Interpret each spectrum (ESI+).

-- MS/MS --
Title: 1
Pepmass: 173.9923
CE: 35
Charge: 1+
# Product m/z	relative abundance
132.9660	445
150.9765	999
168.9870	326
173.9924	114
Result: Likely inorganic or metal-containing ion. (p = 0.80). Observed at 1407 s.

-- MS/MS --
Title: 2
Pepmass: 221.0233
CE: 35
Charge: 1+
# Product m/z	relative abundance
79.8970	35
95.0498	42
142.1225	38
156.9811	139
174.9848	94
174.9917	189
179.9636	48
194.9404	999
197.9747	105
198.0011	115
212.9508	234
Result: Likely inorganic or metal-containing ion. (p = 0.80). Observed at 1408 s.

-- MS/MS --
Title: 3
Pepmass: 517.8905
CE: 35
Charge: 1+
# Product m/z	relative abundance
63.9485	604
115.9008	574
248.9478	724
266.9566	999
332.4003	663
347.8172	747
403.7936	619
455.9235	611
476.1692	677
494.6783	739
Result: Likely inorganic or metal-containing ion. (p = 0.65). Observed at 1408 s.

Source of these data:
Instrument: Q Exactive
Setting: Puget Sound seawater, 8 m depth, summer
Latitude and longitude as deposited: 48.15 N, 123.01 W
Material: marine particulate matter on filter
Dose: 90 nM
Method: HILIC positive mode DDA
Time: 0 hours
Treatment: 13C7,15N-labelled homarine
Study: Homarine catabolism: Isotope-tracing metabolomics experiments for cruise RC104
